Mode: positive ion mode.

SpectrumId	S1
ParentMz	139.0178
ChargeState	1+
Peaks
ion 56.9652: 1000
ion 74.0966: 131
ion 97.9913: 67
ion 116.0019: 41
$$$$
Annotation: Likely inorganic or metal-containing ion. (p = 0.80). Retention time: 275 s.

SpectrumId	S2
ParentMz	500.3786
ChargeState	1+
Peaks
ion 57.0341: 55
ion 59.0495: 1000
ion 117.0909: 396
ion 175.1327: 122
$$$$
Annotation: Likely PPG (8), CC(O)COC(C)COC(C)COC(C)COC(C)COC(C)COC(C)COC(C)CO (C24H50O9, [M+NH4]+). Class: Organooxygen compounds. (p = 0.72). Retention time: 276 s.
Fragment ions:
  57.0341 = C3H5O+
  59.0495 = C3H7O+
  117.0909 = C6H13O2+
  175.1327 = C9H19O3+
Chance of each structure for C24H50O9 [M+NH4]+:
  PPG (8), CC(O)COC(C)COC(C)COC(C)COC(C)COC(C)COC(C)COC(C)CO (0.72)
  CC(O)COC(C)COC(C)COC(C)COCC(C)OCC(C)OCC(C)OCC(C)O (0.06)
  something else (0.22)

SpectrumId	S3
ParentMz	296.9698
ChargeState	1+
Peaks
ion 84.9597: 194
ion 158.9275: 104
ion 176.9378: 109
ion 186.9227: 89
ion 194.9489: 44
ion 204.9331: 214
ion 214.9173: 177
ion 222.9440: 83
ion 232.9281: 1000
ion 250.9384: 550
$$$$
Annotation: Likely inorganic or metal-containing ion. (p = 0.80). Retention time: 277 s.

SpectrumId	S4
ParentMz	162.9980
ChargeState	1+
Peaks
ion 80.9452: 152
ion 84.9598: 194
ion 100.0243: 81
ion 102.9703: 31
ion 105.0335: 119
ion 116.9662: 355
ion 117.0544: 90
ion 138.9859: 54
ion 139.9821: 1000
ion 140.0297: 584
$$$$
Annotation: Likely inorganic or metal-containing ion. (p = 0.80). Retention time: 279 s.

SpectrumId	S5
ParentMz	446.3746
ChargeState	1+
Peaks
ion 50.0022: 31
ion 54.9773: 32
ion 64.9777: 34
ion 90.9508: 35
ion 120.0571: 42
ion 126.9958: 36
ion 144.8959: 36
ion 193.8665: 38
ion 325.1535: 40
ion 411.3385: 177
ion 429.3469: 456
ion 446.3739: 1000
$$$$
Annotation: The ion is C27H48N3O2+. This scan alone may not settle the call. (p = 0.94). Retention time: 279 s.
Fragment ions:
  50.0022 = C3N+
  411.3385 = C27H43N2O+ (H2O + NH3 lost)
  429.3469 = C27H45N2O2+ (NH3 lost)
  446.3739 = precursor

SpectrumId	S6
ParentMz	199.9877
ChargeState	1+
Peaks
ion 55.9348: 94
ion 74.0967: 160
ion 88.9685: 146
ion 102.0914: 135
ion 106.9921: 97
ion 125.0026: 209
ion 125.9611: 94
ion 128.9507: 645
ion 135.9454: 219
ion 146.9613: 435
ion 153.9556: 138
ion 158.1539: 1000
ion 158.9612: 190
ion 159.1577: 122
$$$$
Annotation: Probably not a sample metabolite as such: iron adduct ion, FeC5H8N2O3+. (p = 0.93). Retention time: 280 s.

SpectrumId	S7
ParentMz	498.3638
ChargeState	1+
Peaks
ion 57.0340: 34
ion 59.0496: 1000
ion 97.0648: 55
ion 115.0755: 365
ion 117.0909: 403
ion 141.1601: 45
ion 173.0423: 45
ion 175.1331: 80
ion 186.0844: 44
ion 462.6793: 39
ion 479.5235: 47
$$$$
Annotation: Ion C24H52NO9+, likely [M+NH4]+ of C24H48O9; structure open. Class: Organooxygen compounds. (p = 0.88). Retention time: 282 s.
Fragment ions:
  59.0496 = C3H7O+
  97.0648 = C6H9O+
  115.0755 = C6H11O2+
  117.0909 = C6H13O2+
  175.1331 = C9H19O3+

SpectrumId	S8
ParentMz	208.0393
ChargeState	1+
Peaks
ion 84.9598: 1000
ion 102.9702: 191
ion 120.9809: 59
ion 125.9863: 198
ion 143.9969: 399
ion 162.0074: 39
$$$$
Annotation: Probably not a sample metabolite as such: calcium adduct ion, CaC7H10N3O2+. (p = 0.80). Retention time: 283 s.

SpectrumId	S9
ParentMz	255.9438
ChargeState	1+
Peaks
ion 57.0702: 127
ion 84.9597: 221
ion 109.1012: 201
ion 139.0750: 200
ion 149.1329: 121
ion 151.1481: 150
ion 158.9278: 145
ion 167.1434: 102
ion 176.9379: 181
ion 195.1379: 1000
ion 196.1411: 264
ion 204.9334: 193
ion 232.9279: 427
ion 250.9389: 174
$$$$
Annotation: Likely inorganic or metal-containing ion. (p = 0.80). Retention time: 284 s.

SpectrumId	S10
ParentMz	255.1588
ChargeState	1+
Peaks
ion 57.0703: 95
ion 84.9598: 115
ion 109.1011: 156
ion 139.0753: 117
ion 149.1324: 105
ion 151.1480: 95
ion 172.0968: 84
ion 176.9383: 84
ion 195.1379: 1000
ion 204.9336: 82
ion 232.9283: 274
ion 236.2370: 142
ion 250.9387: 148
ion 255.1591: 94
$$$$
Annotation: Ion C14H23O4+, likely [M+H]+ of C14H22O4; structure open. (p = 0.88). Retention time: 285 s.
Fragment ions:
  57.0703 = C4H9+ (C10H14O4 lost)
  109.1011 = C8H13+ (C6H10O4 lost)
  139.0753 = C8H11O2+ (C6H12O2 lost)
  149.1324 = C11H17+ (C3H6O4 lost)
  151.1480 = C11H19+ (C3H4O4 lost)
  195.1379 = C12H19O2+ (C2H4O2 lost)
  255.1591 = precursor

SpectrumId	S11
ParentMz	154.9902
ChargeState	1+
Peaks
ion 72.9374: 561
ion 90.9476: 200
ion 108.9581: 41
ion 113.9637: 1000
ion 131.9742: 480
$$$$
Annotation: Likely inorganic or metal-containing ion. (p = 0.80). Retention time: 286 s.

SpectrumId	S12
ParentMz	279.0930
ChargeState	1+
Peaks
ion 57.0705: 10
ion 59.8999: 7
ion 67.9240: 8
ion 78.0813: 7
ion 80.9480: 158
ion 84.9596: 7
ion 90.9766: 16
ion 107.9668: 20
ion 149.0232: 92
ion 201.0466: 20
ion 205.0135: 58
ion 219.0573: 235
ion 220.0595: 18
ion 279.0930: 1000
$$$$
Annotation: The ion is C18H16OP+. Retention time: 288 s.

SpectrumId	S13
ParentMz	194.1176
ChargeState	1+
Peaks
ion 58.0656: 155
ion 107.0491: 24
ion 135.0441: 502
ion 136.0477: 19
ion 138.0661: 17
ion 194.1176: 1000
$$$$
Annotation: [M]+ of C11H16NO2; best candidate, uncertain: (4-carboxyphenyl)methyl-trimethylazanium, C[N+](C)(C)Cc1ccc(C(=O)O)cc1. (p = 0.58). Retention time: 290 s.
Fragment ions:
  58.0656 = C3H8N+ (C8H8O2 lost)
  107.0491 = C7H7O+ (C4H9NO lost)
  135.0441 = C8H7O2+ (C3H9N lost)
  194.1176 = precursor
Chance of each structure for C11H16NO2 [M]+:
  (4-carboxyphenyl)methyl-trimethylazanium, C[N+](C)(C)Cc1ccc(C(=O)O)cc1 (0.58)
  (3-carboxyphenyl)methyl-trimethylazanium, C[N+](C)(C)Cc1cccc(C(=O)O)c1 (0.06)
  something else (0.36)

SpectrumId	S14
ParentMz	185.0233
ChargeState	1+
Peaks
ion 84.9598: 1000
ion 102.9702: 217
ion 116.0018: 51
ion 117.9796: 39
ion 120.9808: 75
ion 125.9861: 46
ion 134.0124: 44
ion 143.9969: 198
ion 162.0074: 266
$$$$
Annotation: Probably not a sample metabolite as such: calcium adduct ion, CaC5H9N2O3+. (p = 0.93). Retention time: 292 s.

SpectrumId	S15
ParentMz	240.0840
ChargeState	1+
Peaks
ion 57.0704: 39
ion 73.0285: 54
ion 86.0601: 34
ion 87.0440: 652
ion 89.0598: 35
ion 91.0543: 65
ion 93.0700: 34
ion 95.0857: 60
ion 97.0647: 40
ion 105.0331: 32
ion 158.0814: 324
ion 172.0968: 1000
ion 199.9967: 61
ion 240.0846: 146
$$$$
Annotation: Ranked ion formulas (unconfirmed): C9H15NNaO5+ (95% of fragment height). By mass alone: 172.0968 C8H14NO3+, 158.0814 C7H12NO3+, 87.0440 C4H7O2+, 73.0285 C3H5O2+. Retention time: 295 s.

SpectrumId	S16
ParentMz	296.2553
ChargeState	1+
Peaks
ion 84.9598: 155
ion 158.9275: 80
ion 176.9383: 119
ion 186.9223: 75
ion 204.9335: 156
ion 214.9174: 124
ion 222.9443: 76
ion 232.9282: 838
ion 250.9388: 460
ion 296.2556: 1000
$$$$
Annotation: Likely inorganic or metal-containing ion. (p = 0.80). Retention time: 297 s.

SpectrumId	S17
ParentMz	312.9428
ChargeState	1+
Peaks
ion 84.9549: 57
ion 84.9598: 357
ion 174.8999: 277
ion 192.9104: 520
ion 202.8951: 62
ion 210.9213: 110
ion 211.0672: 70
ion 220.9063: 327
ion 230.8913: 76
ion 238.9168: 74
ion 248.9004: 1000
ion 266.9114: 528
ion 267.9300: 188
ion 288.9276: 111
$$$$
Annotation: Likely inorganic or metal-containing ion. (p = 0.80). Retention time: 299 s.

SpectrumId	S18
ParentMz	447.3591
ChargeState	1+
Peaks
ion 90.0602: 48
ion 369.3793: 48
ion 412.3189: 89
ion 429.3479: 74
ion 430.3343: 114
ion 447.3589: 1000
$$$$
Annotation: Tentative composition C27H47N2O3+. This scan alone may not settle the call. Retention time: 303 s.

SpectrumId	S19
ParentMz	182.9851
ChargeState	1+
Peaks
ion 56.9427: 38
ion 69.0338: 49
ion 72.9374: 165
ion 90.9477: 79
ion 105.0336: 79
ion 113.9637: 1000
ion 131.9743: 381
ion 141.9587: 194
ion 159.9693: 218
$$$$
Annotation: Likely inorganic or metal-containing ion. (p = 0.80). Retention time: 305 s.

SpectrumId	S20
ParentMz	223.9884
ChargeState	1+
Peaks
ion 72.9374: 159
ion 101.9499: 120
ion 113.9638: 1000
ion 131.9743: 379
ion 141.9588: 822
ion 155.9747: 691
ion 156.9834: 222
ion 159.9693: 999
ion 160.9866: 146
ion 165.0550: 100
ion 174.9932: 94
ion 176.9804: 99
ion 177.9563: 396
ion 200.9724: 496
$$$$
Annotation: Likely inorganic or metal-containing ion. (p = 0.80). Retention time: 306 s.

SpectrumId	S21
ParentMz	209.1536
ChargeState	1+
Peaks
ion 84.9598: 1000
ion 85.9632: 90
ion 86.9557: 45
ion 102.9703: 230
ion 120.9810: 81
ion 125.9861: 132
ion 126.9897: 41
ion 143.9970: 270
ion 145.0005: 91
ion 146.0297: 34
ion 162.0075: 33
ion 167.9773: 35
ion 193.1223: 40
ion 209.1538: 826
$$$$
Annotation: Tentative composition C13H21O2+. The call may need more than this one scan. Some main peaks are unassigned, so the spectrum may be mixed. Retention time: 307 s.

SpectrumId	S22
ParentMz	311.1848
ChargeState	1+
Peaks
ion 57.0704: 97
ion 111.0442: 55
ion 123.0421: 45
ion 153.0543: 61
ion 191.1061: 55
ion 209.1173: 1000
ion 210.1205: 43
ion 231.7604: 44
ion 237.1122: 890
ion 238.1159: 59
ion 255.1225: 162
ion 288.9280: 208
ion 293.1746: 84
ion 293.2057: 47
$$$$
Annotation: Ion C17H27O5+, likely [M+H]+ of C17H26O5; structure open. (p = 0.81). Retention time: 309 s.
Fragment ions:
  57.0704 = C4H9+
  111.0442 = C6H7O2+
  153.0543 = C8H9O3+ (C9H18O2 lost)
  191.1061 = C12H15O2+ (C5H12O3 lost)
  209.1173 = C12H17O3+ (C5H10O2 lost)
  237.1122 = C13H17O4+ (C4H10O lost)
  255.1225 = C13H19O5+ (C4H8 lost)
  293.1746 = C17H25O4+ (H2O lost)

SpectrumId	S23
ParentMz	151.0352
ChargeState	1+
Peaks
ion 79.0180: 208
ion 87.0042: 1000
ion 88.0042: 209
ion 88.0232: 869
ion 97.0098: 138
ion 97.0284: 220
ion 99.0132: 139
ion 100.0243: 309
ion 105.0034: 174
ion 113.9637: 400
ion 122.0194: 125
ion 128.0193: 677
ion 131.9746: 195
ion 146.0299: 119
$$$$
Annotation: Probably not a sample metabolite as such: magnesium adduct ion, MgC5H7N2O2+. (p = 0.64). Retention time: 312 s.

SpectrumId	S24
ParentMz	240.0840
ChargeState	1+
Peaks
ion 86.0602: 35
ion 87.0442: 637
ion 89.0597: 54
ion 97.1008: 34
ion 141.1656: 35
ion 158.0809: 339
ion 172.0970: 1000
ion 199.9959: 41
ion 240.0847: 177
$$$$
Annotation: Ranked ion formulas (unconfirmed): C9H15NNaO5+ (89% of fragment height). By mass alone: 172.0970 C8H14NO3+, 89.0597 C4H9O2+, 87.0442 C4H7O2+. Retention time: 316 s.

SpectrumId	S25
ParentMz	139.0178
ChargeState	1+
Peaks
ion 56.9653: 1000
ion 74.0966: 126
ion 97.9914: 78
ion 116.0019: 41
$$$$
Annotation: Likely inorganic or metal-containing ion. (p = 0.80). Retention time: 318 s.

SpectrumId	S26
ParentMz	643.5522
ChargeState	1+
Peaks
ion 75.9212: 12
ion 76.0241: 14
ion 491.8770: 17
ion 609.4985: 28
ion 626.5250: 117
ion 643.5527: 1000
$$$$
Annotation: Likely inorganic or metal-containing ion. This scan alone may not settle the call. (p = 0.78). Retention time: 318 s.

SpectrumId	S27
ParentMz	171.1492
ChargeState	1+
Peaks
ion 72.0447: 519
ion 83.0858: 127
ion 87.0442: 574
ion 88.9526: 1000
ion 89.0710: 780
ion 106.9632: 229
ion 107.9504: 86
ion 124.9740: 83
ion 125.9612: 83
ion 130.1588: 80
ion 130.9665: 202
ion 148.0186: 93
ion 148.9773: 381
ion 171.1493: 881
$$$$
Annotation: Ion C9H19N2O+, likely [M+H]+ of C9H18N2O; structure open. Some main peaks are unassigned, so the spectrum may be mixed. Retention time: 319 s.

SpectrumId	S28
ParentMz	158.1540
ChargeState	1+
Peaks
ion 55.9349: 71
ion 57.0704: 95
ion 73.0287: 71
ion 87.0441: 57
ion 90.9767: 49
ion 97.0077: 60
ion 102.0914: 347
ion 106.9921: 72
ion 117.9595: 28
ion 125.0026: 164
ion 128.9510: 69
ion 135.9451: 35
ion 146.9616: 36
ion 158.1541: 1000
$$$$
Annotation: Ion C9H20NO+, likely [M+H]+ of C9H19NO; structure open. Retention time: 320 s.

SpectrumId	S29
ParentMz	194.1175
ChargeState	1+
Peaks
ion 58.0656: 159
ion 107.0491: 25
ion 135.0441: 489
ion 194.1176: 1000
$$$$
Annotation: [M]+ of C11H16NO2; best candidate, uncertain: (4-carboxyphenyl)methyl-trimethylazanium, C[N+](C)(C)Cc1ccc(C(=O)O)cc1. (p = 0.58). Retention time: 322 s.
Fragment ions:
  58.0656 = C3H8N+ (C8H8O2 lost)
  107.0491 = C7H7O+ (C4H9NO lost)
  135.0441 = C8H7O2+ (C3H9N lost)
  194.1176 = precursor
Chance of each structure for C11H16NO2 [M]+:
  (4-carboxyphenyl)methyl-trimethylazanium, C[N+](C)(C)Cc1ccc(C(=O)O)cc1 (0.58)
  (3-carboxyphenyl)methyl-trimethylazanium, C[N+](C)(C)Cc1cccc(C(=O)O)c1 (0.06)
  something else (0.36)

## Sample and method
Source given for the study: food metagenome
MS platform: maXis
Study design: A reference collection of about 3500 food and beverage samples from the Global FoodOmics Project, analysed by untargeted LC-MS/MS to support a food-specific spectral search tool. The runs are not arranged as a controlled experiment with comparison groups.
Extract: ethanol
Material: food and beverage
Method: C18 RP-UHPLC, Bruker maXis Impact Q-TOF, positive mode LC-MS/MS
Title: Global Foodomics dataset 3500
Tags: food
MassIVE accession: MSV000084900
